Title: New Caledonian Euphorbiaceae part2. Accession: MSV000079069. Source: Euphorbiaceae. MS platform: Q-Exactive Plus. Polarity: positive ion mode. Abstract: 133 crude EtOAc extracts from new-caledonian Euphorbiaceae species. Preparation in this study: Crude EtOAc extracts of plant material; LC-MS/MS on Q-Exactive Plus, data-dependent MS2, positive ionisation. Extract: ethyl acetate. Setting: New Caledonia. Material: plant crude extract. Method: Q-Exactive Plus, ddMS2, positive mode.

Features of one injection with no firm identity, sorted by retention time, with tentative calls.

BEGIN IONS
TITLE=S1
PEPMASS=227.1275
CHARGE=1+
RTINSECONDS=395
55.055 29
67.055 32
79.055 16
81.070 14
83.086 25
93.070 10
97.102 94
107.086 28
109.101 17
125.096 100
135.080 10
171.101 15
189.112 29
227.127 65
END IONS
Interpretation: Low-mass fragments fit 135.080 C9H11O+, 125.096 C8H13O+, 109.101 C8H13+, 107.086 C8H11+, 97.102 C7H13+, 93.070 C7H9+, 83.086 C6H11+, 81.070 C6H9+, 79.055 C6H7+, 67.055 C5H7+, 55.055 C4H7+.

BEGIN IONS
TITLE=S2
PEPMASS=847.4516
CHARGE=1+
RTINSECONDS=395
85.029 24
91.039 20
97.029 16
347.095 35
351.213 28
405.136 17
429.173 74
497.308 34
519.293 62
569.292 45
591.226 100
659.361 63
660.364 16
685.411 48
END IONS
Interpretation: Low-mass fragments fit 97.029 C5H5O2+, 91.039 C3H7O3+, 85.029 C4H5O2+.

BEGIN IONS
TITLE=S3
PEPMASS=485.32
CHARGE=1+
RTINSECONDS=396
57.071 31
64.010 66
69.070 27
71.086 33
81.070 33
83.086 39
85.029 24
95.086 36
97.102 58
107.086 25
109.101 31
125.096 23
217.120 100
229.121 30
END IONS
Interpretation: Low-mass fragments fit 125.096 C8H13O+, 109.101 C8H13+, 107.086 C8H11+, 97.102 C7H13+, 95.086 C7H11+, 85.029 C4H5O2+, 83.086 C6H11+, 81.070 C6H9+, 71.086 C5H11+, 69.070 C5H9+.

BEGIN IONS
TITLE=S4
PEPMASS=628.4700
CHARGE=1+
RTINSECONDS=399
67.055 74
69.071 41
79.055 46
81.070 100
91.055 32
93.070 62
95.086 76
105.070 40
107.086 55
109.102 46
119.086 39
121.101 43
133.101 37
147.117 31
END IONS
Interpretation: Low-mass fragments fit 147.117 C11H15+, 119.086 C9H11+, 109.102 C8H13+, 107.086 C8H11+, 105.070 C8H9+, 95.086 C7H11+, 93.070 C7H9+, 91.055 C7H7+, 81.070 C6H9+, 79.055 C6H7+, 69.071 C5H9+, 67.055 C5H7+.

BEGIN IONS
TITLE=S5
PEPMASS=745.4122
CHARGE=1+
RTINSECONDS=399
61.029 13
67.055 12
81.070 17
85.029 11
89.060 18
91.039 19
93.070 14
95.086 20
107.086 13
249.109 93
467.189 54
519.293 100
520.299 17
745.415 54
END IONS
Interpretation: Low-mass fragments fit 107.086 C8H11+, 95.086 C7H11+, 93.070 C7H9+, 91.039 C3H7O3+, 89.060 C4H9O2+, 85.029 C4H5O2+, 81.070 C6H9+, 67.055 C5H7+, 61.029 C2H5O2+.

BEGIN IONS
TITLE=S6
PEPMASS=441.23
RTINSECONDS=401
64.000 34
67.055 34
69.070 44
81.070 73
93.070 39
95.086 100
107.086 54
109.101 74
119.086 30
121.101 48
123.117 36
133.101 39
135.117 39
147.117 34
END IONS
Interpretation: Low-mass fragments fit 147.117 C11H15+, 135.117 C10H15+, 123.117 C9H15+, 119.086 C9H11+, 109.101 C8H13+, 107.086 C8H11+, 95.086 C7H11+, 93.070 C7H9+, 81.070 C6H9+, 69.070 C5H9+, 67.055 C5H7+.

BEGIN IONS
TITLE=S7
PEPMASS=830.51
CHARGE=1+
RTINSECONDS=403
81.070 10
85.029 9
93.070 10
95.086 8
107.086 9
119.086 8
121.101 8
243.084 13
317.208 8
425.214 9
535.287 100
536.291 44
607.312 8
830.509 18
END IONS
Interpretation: Low-mass fragments fit 119.086 C9H11+, 107.086 C8H11+, 95.086 C7H11+, 93.070 C7H9+, 85.029 C4H5O2+, 81.070 C6H9+.

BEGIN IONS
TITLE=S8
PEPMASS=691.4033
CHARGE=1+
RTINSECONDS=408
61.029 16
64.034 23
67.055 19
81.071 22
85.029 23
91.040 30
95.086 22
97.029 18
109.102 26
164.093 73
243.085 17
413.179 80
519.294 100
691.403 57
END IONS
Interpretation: Low-mass fragments fit 164.093 C7H10N5+, 109.102 C8H13+, 97.029 C5H5O2+, 95.086 C7H11+, 91.040 C3H7O3+, 85.029 C4H5O2+, 81.071 C6H9+, 67.055 C5H7+.

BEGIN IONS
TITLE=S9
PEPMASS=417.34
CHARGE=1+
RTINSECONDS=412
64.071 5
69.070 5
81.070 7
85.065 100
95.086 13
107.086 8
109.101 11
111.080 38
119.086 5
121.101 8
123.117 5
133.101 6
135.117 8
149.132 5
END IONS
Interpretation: Low-mass fragments fit 149.132 C11H17+, 135.117 C10H15+, 123.117 C9H15+, 111.080 C7H11O+, 109.101 C8H13+, 107.086 C8H11+, 95.086 C7H11+, 85.065 C5H9O+, 81.070 C6H9+.

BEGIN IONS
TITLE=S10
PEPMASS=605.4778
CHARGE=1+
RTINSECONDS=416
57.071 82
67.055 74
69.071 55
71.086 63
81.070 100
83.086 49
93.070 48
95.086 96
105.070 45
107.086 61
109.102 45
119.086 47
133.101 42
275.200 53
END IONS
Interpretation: Low-mass fragments fit 119.086 C9H11+, 109.102 C8H13+, 107.086 C8H11+, 105.070 C8H9+, 95.086 C7H11+, 93.070 C7H9+, 83.086 C6H11+, 81.070 C6H9+, 71.086 C5H11+, 69.071 C5H9+, 67.055 C5H7+.

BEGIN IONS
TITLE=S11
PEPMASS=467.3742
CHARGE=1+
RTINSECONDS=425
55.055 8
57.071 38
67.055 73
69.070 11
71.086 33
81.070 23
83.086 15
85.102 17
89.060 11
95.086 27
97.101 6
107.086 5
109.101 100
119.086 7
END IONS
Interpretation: Low-mass fragments fit 119.086 C9H11+, 109.101 C8H13+, 107.086 C8H11+, 97.101 C7H13+, 95.086 C7H11+, 89.060 C4H9O2+, 85.102 C6H13+, 83.086 C6H11+, 81.070 C6H9+, 71.086 C5H11+, 69.070 C5H9+, 67.055 C5H7+, 57.071 C4H9+, 55.055 C4H7+.

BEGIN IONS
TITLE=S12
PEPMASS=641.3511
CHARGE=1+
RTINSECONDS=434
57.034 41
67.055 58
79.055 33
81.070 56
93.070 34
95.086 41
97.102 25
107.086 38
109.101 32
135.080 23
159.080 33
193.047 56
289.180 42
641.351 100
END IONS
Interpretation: Low-mass fragments fit 135.080 C9H11O+, 109.101 C8H13+, 107.086 C8H11+, 97.102 C7H13+, 95.086 C7H11+, 93.070 C7H9+, 81.070 C6H9+, 79.055 C6H7+, 67.055 C5H7+.

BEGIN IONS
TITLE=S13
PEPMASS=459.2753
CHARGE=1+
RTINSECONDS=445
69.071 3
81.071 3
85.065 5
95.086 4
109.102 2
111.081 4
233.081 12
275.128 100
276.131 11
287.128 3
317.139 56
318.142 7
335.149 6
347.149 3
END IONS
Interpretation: Low-mass fragments fit 85.065 C5H9O+.

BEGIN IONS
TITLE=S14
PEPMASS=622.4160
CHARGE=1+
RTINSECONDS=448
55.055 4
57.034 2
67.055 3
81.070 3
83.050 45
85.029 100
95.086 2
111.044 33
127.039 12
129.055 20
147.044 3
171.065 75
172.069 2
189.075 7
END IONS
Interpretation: Low-mass fragments fit 129.055 C6H9O3+, 127.039 C6H7O3+, 111.044 C6H7O2+, 85.029 C4H5O2+, 83.050 C5H7O+.

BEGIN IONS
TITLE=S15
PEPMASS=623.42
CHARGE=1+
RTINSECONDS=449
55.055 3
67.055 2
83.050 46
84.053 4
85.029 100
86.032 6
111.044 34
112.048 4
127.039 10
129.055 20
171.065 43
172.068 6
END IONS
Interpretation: Low-mass fragments fit 129.055 C6H9O3+, 127.039 C6H7O3+, 111.044 C6H7O2+, 85.029 C4H5O2+, 83.050 C5H7O+.

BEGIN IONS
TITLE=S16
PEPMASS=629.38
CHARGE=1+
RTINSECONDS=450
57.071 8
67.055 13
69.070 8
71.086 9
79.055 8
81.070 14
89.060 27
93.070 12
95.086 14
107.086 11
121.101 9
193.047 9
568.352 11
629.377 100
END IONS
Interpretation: Low-mass fragments fit 107.086 C8H11+, 95.086 C7H11+, 93.070 C7H9+, 89.060 C4H9O2+, 81.070 C6H9+, 79.055 C6H7+, 71.086 C5H11+, 69.070 C5H9+, 67.055 C5H7+, 57.071 C4H9+.

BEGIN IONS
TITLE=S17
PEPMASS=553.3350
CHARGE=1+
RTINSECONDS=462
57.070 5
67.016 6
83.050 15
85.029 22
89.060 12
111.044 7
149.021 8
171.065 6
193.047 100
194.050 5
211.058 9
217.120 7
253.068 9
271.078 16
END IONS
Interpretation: Low-mass fragments fit 111.044 C6H7O2+, 89.060 C4H9O2+, 85.029 C4H5O2+, 83.050 C5H7O+, 57.070 C4H9+.

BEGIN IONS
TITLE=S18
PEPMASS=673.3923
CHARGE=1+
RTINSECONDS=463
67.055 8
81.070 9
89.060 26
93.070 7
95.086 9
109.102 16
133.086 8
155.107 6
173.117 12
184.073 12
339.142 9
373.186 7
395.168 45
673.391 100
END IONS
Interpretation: Low-mass fragments fit 155.107 C9H15O2+, 109.102 C8H13+, 95.086 C7H11+, 93.070 C7H9+, 89.060 C4H9O2+, 81.070 C6H9+, 67.055 C5H7+.

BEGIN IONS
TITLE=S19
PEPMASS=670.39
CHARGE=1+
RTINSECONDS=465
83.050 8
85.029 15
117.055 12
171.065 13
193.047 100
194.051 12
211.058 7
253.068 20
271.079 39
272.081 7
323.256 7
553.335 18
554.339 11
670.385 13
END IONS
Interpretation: Low-mass fragments fit 117.055 C5H9O3+, 85.029 C4H5O2+, 83.050 C5H7O+.

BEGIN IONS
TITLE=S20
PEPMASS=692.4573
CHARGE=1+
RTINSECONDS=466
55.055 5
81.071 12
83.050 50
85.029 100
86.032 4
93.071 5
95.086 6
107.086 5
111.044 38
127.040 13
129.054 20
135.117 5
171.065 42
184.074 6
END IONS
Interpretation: Low-mass fragments fit 127.040 C6H7O3+, 111.044 C6H7O2+, 95.086 C7H11+, 85.029 C4H5O2+, 83.050 C5H7O+, 81.071 C6H9+.

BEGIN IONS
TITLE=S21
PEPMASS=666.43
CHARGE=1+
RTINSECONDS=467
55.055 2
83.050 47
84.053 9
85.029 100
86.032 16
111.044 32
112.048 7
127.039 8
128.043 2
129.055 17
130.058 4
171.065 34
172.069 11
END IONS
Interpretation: Low-mass fragments fit 129.055 C6H9O3+, 127.039 C6H7O3+, 111.044 C6H7O2+, 85.029 C4H5O2+, 83.050 C5H7O+.

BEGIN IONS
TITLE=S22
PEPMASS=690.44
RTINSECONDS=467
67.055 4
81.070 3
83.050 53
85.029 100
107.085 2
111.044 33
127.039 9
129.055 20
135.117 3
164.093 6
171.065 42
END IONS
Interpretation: Low-mass fragments fit 164.093 C7H10N5+, 129.055 C6H9O3+, 127.039 C6H7O3+, 111.044 C6H7O2+, 85.029 C4H5O2+, 83.050 C5H7O+.

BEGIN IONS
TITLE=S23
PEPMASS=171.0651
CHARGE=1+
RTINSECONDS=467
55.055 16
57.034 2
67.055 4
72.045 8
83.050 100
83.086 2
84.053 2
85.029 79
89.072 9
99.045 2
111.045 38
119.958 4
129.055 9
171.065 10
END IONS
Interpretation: Low-mass fragments fit 129.055 C6H9O3+, 111.045 C6H7O2+, 89.072 C3H9N2O+, 85.029 C4H5O2+, 83.050 C5H7O+.

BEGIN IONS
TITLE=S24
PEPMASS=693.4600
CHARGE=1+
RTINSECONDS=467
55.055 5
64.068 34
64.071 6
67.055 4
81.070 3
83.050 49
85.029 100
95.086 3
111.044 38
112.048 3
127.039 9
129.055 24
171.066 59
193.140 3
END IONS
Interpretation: Low-mass fragments fit 171.066 C8H11O4+, 129.055 C6H9O3+, 127.039 C6H7O3+, 111.044 C6H7O2+, 85.029 C4H5O2+, 83.050 C5H7O+.

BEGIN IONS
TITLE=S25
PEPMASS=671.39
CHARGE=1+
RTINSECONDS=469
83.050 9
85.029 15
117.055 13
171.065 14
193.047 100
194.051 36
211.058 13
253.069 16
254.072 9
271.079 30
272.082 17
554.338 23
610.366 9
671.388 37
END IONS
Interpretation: Low-mass fragments fit 117.055 C5H9O3+, 85.029 C4H5O2+, 83.050 C5H7O+.

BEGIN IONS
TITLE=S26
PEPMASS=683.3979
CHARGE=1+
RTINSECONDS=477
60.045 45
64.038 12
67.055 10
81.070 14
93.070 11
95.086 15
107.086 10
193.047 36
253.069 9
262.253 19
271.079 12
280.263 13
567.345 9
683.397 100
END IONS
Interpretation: Low-mass fragments fit 107.086 C8H11+, 95.086 C7H11+, 93.070 C7H9+, 81.070 C6H9+, 67.055 C5H7+, 60.045 C2H6NO+.

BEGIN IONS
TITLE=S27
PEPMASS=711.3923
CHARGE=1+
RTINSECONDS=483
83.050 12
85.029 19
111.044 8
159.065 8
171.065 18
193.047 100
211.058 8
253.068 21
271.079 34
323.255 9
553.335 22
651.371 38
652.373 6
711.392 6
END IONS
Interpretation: Low-mass fragments fit 111.044 C6H7O2+, 85.029 C4H5O2+, 83.050 C5H7O+.

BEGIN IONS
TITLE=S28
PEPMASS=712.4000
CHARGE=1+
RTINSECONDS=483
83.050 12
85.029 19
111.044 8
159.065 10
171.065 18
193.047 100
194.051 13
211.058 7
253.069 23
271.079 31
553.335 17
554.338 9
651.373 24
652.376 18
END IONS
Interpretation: Low-mass fragments fit 159.065 C7H11O4+, 111.044 C6H7O2+, 85.029 C4H5O2+, 83.050 C5H7O+.

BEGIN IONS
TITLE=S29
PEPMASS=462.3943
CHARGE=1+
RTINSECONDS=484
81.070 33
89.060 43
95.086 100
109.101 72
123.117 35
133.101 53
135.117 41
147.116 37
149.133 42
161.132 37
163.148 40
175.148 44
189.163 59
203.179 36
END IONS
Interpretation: Low-mass fragments fit 163.148 C12H19+, 161.132 C12H17+, 149.133 C11H17+, 135.117 C10H15+, 123.117 C9H15+, 109.101 C8H13+, 95.086 C7H11+, 89.060 C4H9O2+, 81.070 C6H9+.
